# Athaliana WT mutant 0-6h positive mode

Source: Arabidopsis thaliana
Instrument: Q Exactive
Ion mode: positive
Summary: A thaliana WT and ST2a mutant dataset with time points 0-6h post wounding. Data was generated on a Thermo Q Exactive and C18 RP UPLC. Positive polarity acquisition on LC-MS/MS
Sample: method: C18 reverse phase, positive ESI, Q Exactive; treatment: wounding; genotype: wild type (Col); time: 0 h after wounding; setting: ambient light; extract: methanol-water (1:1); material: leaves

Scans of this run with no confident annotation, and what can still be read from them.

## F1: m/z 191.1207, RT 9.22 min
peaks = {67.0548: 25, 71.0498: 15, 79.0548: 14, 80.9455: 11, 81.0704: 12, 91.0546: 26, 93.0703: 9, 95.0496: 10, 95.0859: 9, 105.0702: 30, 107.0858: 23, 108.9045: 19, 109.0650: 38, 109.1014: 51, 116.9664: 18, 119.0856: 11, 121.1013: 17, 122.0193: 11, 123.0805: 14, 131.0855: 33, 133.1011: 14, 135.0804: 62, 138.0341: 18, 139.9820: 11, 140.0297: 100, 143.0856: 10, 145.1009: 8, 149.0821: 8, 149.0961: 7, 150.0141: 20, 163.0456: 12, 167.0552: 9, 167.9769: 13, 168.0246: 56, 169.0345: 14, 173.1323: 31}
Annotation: Ion formula probably C8H19N2OS+. Another ion of the same compound would help confirm this. Some main peaks are unassigned, so the spectrum may be mixed.

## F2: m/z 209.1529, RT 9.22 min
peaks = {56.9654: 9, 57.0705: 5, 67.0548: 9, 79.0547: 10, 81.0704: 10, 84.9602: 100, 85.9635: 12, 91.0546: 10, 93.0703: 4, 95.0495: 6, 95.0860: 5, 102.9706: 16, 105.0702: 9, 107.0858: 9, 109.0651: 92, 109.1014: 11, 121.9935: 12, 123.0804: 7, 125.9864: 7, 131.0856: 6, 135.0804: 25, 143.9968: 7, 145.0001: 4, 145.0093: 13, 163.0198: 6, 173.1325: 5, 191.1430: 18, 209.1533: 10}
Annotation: Ion C13H21O2+, likely [M+H]+ of C13H20O2; structure open. (p = 0.76).
Peak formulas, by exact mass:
- m/z 209.1533 precursor
- m/z 191.1430 C13H19O+
- m/z 173.1325 C13H17+
- m/z 135.0804 C9H11O+
- m/z 131.0856 C10H11+
- m/z 123.0804 C8H11O+
- m/z 109.1014 C8H13+
- m/z 109.0651 C7H9O+
- m/z 107.0858 C8H11+
- m/z 105.0702 C8H9+
- m/z 95.0860 C7H11+
- m/z 95.0495 C6H7O+
- m/z 93.0703 C7H9+
- m/z 91.0546 C7H7+
- m/z 81.0704 C6H9+
- m/z 79.0547 C6H7+
- m/z 67.0548 C5H7+
- m/z 57.0705 C4H9+

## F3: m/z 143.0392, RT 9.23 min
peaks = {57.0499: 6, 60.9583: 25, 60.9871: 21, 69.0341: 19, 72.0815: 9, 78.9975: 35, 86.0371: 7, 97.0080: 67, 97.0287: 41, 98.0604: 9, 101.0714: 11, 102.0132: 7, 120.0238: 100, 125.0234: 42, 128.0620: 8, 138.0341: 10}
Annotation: Fragments with one fitting formula: 98.0604 C5H8NO+, 69.0341 C4H5O+.

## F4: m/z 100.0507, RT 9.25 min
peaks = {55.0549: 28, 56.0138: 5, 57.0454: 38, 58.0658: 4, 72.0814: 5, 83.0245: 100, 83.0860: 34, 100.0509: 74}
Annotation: Ion formula probably C3H6N3O+. (p = 0.80).
Peak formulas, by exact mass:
- m/z 100.0509 precursor
- m/z 83.0245 C3H3N2O+
- m/z 57.0454 C2H5N2+
- m/z 56.0138 C2H2NO+

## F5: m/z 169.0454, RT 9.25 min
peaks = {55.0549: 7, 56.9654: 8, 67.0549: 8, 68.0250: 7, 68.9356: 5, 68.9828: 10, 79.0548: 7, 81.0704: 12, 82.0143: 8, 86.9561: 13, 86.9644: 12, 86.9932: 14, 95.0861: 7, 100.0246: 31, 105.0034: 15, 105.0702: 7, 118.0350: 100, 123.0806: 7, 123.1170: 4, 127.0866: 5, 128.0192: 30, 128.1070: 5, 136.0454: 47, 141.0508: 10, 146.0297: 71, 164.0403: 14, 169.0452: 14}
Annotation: Probably not a sample metabolite as such: magnesium adduct ion, MgC5H9N2O3+. This scan alone may not settle the call. (p = 0.83)

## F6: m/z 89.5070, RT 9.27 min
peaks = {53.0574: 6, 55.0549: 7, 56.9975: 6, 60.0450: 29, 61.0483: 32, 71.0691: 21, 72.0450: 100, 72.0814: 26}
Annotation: Unassigned.

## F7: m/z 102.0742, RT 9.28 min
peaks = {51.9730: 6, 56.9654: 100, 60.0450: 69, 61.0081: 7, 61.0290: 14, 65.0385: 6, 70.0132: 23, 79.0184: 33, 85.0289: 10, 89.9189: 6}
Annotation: Unknown.

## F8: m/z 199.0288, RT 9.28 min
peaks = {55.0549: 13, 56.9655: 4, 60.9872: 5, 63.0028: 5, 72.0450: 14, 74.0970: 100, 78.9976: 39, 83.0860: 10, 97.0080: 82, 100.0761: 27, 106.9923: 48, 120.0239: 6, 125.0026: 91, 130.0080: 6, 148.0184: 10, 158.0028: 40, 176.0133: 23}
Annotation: Fragments with one fitting formula: 72.0450 C3H6NO+, 55.0549 C4H7+.

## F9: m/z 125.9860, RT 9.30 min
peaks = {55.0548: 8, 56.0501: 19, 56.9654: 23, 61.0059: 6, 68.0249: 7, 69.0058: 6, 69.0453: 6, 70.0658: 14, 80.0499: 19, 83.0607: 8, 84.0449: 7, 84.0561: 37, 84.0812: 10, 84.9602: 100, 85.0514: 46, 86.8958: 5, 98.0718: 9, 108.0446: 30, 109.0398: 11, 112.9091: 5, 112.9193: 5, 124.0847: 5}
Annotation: Unassigned.

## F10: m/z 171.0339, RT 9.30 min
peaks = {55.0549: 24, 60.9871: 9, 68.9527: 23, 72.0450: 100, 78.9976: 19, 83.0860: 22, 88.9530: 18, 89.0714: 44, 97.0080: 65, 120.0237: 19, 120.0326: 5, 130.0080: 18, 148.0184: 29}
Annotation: Fragments with one fitting formula: 55.0549 C4H7+.

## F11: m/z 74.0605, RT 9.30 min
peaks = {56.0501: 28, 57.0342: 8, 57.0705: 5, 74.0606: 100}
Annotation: Ion formula probably C3H8NO+. (p = 0.89).
Structure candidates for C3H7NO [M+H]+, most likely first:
- 2-aminoprop-2-en-1-ol, C=C(N)CO: 15%
- N-Methylacetamide, CNC(C)=O: 11%
- Propanamide, CCC(N)=O: 9%
- 3-aminoprop-2-en-1-ol, NC=CCO: 8%
- Aminoacetone, CC(=O)CN: 7%
- not listed: 50%
Peak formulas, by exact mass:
- m/z 74.0606 precursor
- m/z 57.0342 C3H5O+
- m/z 56.0501 C3H6N+

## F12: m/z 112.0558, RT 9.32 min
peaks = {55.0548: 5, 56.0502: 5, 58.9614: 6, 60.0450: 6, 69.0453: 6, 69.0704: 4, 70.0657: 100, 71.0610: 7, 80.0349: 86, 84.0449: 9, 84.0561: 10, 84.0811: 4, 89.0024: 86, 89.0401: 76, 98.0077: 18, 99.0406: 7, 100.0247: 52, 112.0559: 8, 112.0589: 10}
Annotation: No annotation.

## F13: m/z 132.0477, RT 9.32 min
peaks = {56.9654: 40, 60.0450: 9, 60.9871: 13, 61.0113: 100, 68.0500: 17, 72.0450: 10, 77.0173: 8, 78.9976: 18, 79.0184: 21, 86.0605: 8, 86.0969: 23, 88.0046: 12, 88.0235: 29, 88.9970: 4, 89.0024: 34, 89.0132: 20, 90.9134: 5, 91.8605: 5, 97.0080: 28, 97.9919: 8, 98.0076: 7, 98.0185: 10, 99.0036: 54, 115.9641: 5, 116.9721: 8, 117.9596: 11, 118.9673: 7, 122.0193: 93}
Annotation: Ion formula probably C5H10NOS+. This spectrum alone may not be enough to confirm it. Some main peaks are unassigned, so the spectrum may be mixed.

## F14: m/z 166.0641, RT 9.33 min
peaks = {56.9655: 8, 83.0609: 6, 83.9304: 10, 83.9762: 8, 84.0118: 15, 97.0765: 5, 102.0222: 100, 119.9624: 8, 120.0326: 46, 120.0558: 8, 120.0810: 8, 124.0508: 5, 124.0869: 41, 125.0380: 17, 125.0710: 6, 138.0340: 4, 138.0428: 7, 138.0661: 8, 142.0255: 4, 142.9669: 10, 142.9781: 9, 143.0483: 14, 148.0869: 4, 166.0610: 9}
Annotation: Probably not a sample metabolite as such: calcium adduct ion, CaC6H15ONa+. (p = 0.57)

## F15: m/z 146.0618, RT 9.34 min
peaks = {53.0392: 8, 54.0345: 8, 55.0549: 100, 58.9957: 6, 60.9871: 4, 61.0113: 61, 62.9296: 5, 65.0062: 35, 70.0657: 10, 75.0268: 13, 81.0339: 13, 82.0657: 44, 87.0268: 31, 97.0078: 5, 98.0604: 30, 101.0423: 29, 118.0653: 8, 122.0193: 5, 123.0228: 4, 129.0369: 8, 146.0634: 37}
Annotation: Ion C6H12NOS+, likely [M+H]+ of C6H11NOS; structure open. (p = 0.85).
Peak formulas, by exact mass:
- m/z 146.0634 precursor
- m/z 129.0369 C6H9OS+
- m/z 101.0423 C5H9S+
- m/z 98.0604 C5H8NO+
- m/z 87.0268 C4H7S+
- m/z 82.0657 C5H8N+
- m/z 81.0339 C5H5O+
- m/z 75.0268 C3H7S+
- m/z 70.0657 C4H8N+
- m/z 65.0062 CH5OS+
- m/z 61.0113 C2H5S+
- m/z 58.9957 C2H3S+
- m/z 55.0549 C4H7+
- m/z 54.0345 C3H4N+
- m/z 53.0392 C4H5+

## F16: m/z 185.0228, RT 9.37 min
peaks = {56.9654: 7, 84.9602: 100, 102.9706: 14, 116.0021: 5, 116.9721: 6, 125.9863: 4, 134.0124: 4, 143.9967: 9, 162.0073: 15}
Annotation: Probably not a sample metabolite as such: calcium adduct ion, CaC5H9N2O3+. (p = 0.93)
